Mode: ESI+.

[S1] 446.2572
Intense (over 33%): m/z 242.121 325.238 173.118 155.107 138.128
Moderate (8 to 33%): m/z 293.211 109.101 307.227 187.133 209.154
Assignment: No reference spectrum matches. Candidate ion formulas, none certain: C22H40NO6S+ (score 0.84, explains 100%). Under C22H40NO6S+: fragments: 325.238 C19H33O4+, 307.227 C19H31O3+, 293.211 C18H29O3+, 242.121 C12H20NO2S+, 209.154 C13H21O2+, 187.133 C10H19O3+, 173.118 C9H17O3+, 155.107 C9H15O2+, 138.128 C9H16N+, 109.101 C8H13+. Elutes at 8.9 min.

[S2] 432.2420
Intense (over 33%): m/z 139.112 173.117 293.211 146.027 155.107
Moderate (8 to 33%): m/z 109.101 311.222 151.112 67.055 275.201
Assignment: Tentative composition C21H38NO6S+. This ion alone may not settle the call. Confidence 0.85. Elutes at 8.9 min.
Peaks: 311.222: C18H31O4+ (loss of C3H7NO2S) | 293.211: C18H29O3+ (loss of C3H9NO3S) | 275.201: C18H27O2+ (loss of C3H11NO4S) | 173.117: C9H17O3+ | 155.107: C9H15O2+ | 151.112: C10H15O+ | 146.027: C5H8NO2S+ | 139.112: C9H15O+ | 109.101: C8H13+ | 67.055: C5H7+

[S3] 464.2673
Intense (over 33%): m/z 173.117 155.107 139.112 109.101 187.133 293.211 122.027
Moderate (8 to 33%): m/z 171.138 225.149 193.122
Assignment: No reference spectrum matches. Candidate ion formulas, none certain: C22H42NO7S+ (score 0.18, explains 100%). Fragments with one fitting formula: 173.117 C9H17O3+, 171.138 C10H19O2+, 155.107 C9H15O2+, 139.112 C9H15O+, 109.101 C8H13+. Elutes at 8.9 min.

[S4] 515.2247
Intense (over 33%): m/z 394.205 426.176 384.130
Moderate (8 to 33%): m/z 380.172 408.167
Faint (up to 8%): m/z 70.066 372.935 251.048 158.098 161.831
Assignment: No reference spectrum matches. No confident formula. Fragments with one fitting formula: 70.066 C4H8N+. Elutes at 8.9 min.

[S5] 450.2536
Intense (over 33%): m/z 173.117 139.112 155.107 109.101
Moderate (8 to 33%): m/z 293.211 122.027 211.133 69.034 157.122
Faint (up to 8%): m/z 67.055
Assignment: Ion C21H40NO7S+, likely [M+H]+ of C21H39NO7S; structure open. Confidence 0.87. Elutes at 8.9 min.
Peaks: 293.211: C18H29O3+ (loss of C3H11NO4S) | 211.133: C12H19O3+ | 173.117: C9H17O3+ | 157.122: C9H17O2+ | 155.107: C9H15O2+ | 139.112: C9H15O+ | 122.027: C3H8NO2S+ | 109.101: C8H13+ | 69.034: C4H5O+ | 67.055: C5H7+

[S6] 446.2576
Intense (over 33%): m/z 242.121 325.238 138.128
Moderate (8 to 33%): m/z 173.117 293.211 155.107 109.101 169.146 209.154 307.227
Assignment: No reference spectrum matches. Candidate ion formulas, none certain: C22H40NO6S+ (score 0.83, explains 100%). Under C22H40NO6S+: peaks explained: 325.238 C19H33O4+, 307.227 C19H31O3+, 293.211 C18H29O3+, 242.121 C12H20NO2S+, 209.154 C13H21O2+, 173.117 C9H17O3+, 155.107 C9H15O2+, 138.128 C9H16N+, 109.101 C8H13+. Elutes at 9.0 min.

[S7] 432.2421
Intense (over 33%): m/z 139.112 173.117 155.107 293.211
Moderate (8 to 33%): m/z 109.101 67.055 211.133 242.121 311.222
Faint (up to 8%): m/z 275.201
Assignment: Tentative composition C21H38NO6S+. This ion alone may not settle the call. Confidence 0.82. Elutes at 9.0 min.
Peaks: 311.222: C18H31O4+ (loss of C3H7NO2S) | 293.211: C18H29O3+ (loss of C3H9NO3S) | 275.201: C18H27O2+ (loss of C3H11NO4S) | 242.121: C12H20NO2S+ (loss of C9H18O4) | 211.133: C12H19O3+ | 173.117: C9H17O3+ | 155.107: C9H15O2+ | 139.112: C9H15O+ | 109.101: C8H13+ | 67.055: C5H7+

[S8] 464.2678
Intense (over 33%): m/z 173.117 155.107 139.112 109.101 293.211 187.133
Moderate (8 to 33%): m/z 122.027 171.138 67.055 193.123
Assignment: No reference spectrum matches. Candidate ion formulas, none certain: C22H42NO7S+ (score 0.36, explains 100%). Fragments with one fitting formula: 173.117 C9H17O3+, 171.138 C10H19O2+, 155.107 C9H15O2+, 139.112 C9H15O+, 109.101 C8H13+, 67.055 C5H7+. Elutes at 9.0 min.

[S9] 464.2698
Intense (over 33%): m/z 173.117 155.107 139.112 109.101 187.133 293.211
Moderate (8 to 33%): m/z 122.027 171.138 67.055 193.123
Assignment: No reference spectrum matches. No confident formula. Fragments with one fitting formula: 173.117 C9H17O3+, 171.138 C10H19O2+, 155.107 C9H15O2+, 139.112 C9H15O+, 109.101 C8H13+, 67.055 C5H7+. Elutes at 9.0 min.

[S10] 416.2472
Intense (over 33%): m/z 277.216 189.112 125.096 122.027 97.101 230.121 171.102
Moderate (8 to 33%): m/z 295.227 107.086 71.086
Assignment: Ion C21H38NO5S+, likely [M+H]+ of C21H37NO5S; structure open. Confidence 0.71. Elutes at 9.1 min.
Peaks: 295.227: C18H31O3+ (loss of C3H7NO2S) | 277.216: C18H29O2+ (loss of C3H9NO3S) | 230.121: C11H20NO2S+ (loss of C10H18O3) | 189.112: C9H17O4+ | 171.102: C9H15O3+ | 125.096: C8H13O+ | 122.027: C3H8NO2S+ | 107.086: C8H11+ | 97.101: C7H13+ | 71.086: C5H11+
Ranked candidates for C21H37NO5S [M+H]+: 0.15 CCCCCC=CC(CC(=O)CCCCCCCC(=O)O)SCC(N)C(=O)O (in silico) | 0.85 not listed

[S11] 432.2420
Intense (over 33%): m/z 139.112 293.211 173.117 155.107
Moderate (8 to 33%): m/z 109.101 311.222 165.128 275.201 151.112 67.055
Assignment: Tentative composition C21H38NO6S+. This ion alone may not settle the call. Confidence 0.81. Elutes at 9.1 min.
Peaks: 311.222: C18H31O4+ (loss of C3H7NO2S) | 293.211: C18H29O3+ (loss of C3H9NO3S) | 275.201: C18H27O2+ (loss of C3H11NO4S) | 173.117: C9H17O3+ | 165.128: C11H17O+ | 155.107: C9H15O2+ | 151.112: C10H15O+ | 139.112: C9H15O+ | 109.101: C8H13+ | 67.055: C5H7+

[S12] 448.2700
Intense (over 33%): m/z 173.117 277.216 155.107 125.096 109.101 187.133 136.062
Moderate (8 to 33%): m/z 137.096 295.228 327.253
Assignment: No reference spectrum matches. Candidate ion formulas, none certain: C25H38NO6+ (score 0.81, explains 89%). Under C25H38NO6+: peaks explained: 327.253 C19H35O4+, 295.228 C18H31O3+, 277.216 C18H29O2+, 187.133 C10H19O3+, 173.117 C9H17O3+, 155.107 C9H15O2+, 137.096 C9H13O+, 125.096 C8H13O+, 109.101 C8H13+. Elutes at 9.1 min.

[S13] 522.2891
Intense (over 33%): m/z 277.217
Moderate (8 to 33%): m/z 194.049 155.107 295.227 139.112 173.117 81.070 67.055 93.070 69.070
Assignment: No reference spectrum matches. Candidate ion formulas, none certain: C28H44NO6S+ (score 0.86, explains 100%). Under C28H44NO6S+: fragments: 295.227 C18H31O3+, 277.217 C18H29O2+, 194.049 C6H12NO4S+, 173.117 C9H17O3+, 155.107 C9H15O2+, 139.112 C9H15O+, 93.070 C7H9+, 81.070 C6H9+, 69.070 C5H9+, 67.055 C5H7+. Elutes at 9.1 min.

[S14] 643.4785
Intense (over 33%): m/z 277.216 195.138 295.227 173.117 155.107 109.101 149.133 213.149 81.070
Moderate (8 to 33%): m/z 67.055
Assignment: Tentative composition C36H67O9+. This ion alone may not settle the call. Confidence 0.84. Elutes at 9.1 min.
Peaks: 295.227: C18H31O3+ | 277.216: C18H29O2+ | 213.149: C12H21O3+ | 195.138: C12H19O2+ | 173.117: C9H17O3+ | 155.107: C9H15O2+ | 149.133: C11H17+ | 109.101: C8H13+ | 81.070: C6H9+ | 67.055: C5H7+

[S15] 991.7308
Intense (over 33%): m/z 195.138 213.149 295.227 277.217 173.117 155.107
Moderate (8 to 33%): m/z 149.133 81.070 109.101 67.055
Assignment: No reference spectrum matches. No confident formula. Fragments with one fitting formula: 173.117 C9H17O3+, 155.107 C9H15O2+, 149.133 C11H17+, 109.101 C8H13+, 81.070 C6H9+, 67.055 C5H7+. Elutes at 9.2 min.

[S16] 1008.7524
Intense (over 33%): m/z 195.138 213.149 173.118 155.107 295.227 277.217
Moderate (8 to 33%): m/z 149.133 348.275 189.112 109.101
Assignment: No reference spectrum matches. No confident formula. Fragments with one fitting formula: 173.118 C9H17O3+, 155.107 C9H15O2+, 149.133 C11H17+, 109.101 C8H13+. Elutes at 9.2 min.

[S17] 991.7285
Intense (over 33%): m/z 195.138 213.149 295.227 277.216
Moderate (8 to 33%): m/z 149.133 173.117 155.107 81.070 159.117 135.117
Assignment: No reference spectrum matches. No confident formula. Fragments with one fitting formula: 173.117 C9H17O3+, 159.117 C12H15+, 155.107 C9H15O2+, 149.133 C11H17+, 135.117 C10H15+, 81.070 C6H9+. Elutes at 9.2 min.

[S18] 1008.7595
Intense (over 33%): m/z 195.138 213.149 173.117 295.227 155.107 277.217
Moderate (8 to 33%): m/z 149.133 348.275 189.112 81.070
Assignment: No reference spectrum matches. No confident formula. Fragments with one fitting formula: 173.117 C9H17O3+, 155.107 C9H15O2+, 149.133 C11H17+, 81.070 C6H9+. Elutes at 9.2 min.

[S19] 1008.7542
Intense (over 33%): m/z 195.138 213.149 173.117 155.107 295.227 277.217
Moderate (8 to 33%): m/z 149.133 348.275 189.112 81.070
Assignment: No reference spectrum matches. No confident formula. Fragments with one fitting formula: 173.117 C9H17O3+, 155.107 C9H15O2+, 149.133 C11H17+, 81.070 C6H9+. Elutes at 9.2 min.

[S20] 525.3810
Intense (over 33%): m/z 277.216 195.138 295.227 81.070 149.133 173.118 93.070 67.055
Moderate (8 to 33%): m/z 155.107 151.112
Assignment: Tentative composition C30H53O7+. This ion alone may not settle the call. Confidence 0.56. Elutes at 9.2 min.
Peaks: 295.227: C18H31O3+ | 277.216: C18H29O2+ | 195.138: C12H19O2+ | 173.118: C9H17O3+ | 155.107: C9H15O2+ | 151.112: C10H15O+ | 149.133: C11H17+ | 93.070: C7H9+ | 81.070: C6H9+ | 67.055: C5H7+

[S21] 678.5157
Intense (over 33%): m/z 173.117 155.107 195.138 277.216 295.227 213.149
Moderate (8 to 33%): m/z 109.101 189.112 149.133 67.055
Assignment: Ion C36H72NO10+, likely [M+NH4]+ of C36H68O10; structure open. Confidence 0.75. Elutes at 9.2 min.
Peaks: 295.227: C18H31O3+ | 277.216: C18H29O2+ | 213.149: C12H21O3+ | 195.138: C12H19O2+ | 189.112: C9H17O4+ | 173.117: C9H17O3+ | 155.107: C9H15O2+ | 149.133: C11H17+ | 109.101: C8H13+ | 67.055: C5H7+

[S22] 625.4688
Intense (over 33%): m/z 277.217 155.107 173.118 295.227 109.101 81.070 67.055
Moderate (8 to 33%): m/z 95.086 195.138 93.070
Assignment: Composition C36H65O8+; not identified further. A better scan would help confirm this. Confidence 0.93. Elutes at 9.2 min.
Peaks: 295.227: C18H31O3+ | 277.217: C18H29O2+ | 195.138: C12H19O2+ | 173.118: C9H17O3+ | 155.107: C9H15O2+ | 109.101: C8H13+ | 95.086: C7H11+ | 93.070: C7H9+ | 81.070: C6H9+ | 67.055: C5H7+

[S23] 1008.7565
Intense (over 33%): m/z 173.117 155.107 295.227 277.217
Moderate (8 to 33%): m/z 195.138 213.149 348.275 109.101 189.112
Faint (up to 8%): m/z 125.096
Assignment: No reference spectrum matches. No confident formula. Fragments with one fitting formula: 173.117 C9H17O3+, 155.107 C9H15O2+, 125.096 C8H13O+, 109.101 C8H13+. Elutes at 9.3 min.

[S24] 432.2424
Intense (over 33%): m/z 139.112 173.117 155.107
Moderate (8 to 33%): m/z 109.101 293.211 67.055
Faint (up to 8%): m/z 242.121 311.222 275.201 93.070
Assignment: Tentative composition C21H38NO6S+. This ion alone may not settle the call. Confidence 0.55. Elutes at 9.3 min.
Peaks: 311.222: C18H31O4+ (loss of C3H7NO2S) | 293.211: C18H29O3+ (loss of C3H9NO3S) | 275.201: C18H27O2+ (loss of C3H11NO4S) | 242.121: C12H20NO2S+ (loss of C9H18O4) | 173.117: C9H17O3+ | 155.107: C9H15O2+ | 139.112: C9H15O+ | 109.101: C8H13+ | 93.070: C7H9+ | 67.055: C5H7+

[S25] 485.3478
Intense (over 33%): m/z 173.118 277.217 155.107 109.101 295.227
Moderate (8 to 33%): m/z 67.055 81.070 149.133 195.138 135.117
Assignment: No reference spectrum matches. Candidate ion formulas, none certain: C27H49O7+ (score 0.87, explains 100%). If right, neutral C27H48O7, [M+H]+. Under C27H49O7+: assigned ions: 295.227 C18H31O3+, 277.217 C18H29O2+, 195.138 C12H19O2+, 173.118 C9H17O3+, 155.107 C9H15O2+, 149.133 C11H17+, 135.117 C10H15+, 109.101 C8H13+, 81.070 C6H9+, 67.055 C5H7+. Elutes at 9.3 min.

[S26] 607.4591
Intense (over 33%): m/z 277.217 295.228 97.101 109.101
Moderate (8 to 33%): m/z 81.070 67.055 125.096 95.086 107.086 93.070
Assignment: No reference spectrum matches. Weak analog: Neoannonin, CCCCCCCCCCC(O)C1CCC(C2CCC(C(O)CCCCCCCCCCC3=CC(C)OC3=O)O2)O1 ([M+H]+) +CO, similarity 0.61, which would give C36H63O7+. Candidate ion formulas, none certain: C36H63O7+ (score 0.36, explains 96%). Fragments with one fitting formula: 125.096 C8H13O+, 109.101 C8H13+, 107.086 C8H11+, 97.101 C7H13+, 95.086 C7H11+, 93.070 C7H9+, 81.070 C6H9+, 67.055 C5H7+. Elutes at 9.3 min.

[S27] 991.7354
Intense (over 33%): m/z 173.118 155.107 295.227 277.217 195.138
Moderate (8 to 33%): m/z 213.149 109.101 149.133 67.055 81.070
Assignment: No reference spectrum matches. No confident formula. Fragments with one fitting formula: 173.118 C9H17O3+, 155.107 C9H15O2+, 149.133 C11H17+, 109.101 C8H13+, 81.070 C6H9+, 67.055 C5H7+. Elutes at 9.3 min.

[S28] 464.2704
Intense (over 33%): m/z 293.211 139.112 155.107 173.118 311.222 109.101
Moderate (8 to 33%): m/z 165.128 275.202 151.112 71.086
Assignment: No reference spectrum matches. No confident formula. Fragments with one fitting formula: 173.118 C9H17O3+, 165.128 C11H17O+, 155.107 C9H15O2+, 151.112 C10H15O+, 139.112 C9H15O+, 109.101 C8H13+, 71.086 C5H11+. Elutes at 9.3 min.

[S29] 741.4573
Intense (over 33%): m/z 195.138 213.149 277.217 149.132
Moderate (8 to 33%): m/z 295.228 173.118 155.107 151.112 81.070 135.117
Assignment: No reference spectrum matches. Candidate ion formulas, none certain: C43H65O10+ (score 0.67, explains 100%). If right, neutral C43H64O10, [M+H]+. Under C43H65O10+: assigned ions: 295.228 C18H31O3+, 277.217 C18H29O2+, 213.149 C12H21O3+, 195.138 C12H19O2+, 173.118 C9H17O3+, 155.107 C9H15O2+, 151.112 C10H15O+, 149.132 C11H17+, 135.117 C10H15+, 81.070 C6H9+. Elutes at 9.3 min.

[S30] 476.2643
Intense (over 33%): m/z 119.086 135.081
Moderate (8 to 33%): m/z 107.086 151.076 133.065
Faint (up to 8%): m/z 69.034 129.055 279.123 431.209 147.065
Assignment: Tentative composition C26H38NO7+. Confidence 0.61. Elutes at 9.4 min.
Peaks: 431.209: C24H31O7+ (loss of C2H7N) | 279.123: C15H19O5+ (loss of C11H19NO2) | 151.076: C9H11O2+ | 135.081: C9H11O+ | 133.065: C9H9O+ | 129.055: C6H9O3+ | 119.086: C9H11+ | 107.086: C8H11+ | 69.034: C4H5O+

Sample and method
Species: Bacteroides thetaiotaomicron
Instrument: Q Exactive
Study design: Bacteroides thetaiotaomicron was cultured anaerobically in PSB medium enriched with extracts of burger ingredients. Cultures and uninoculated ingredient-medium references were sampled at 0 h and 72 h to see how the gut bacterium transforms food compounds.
This injection: strain: VPI-5482; time: 72 h; treatment: Tomato extract; medium: PSB; method: C18 reverse phase, positive mode, Q Exactive; extract: C18 SPE, methanol-water (1:1)
Dataset: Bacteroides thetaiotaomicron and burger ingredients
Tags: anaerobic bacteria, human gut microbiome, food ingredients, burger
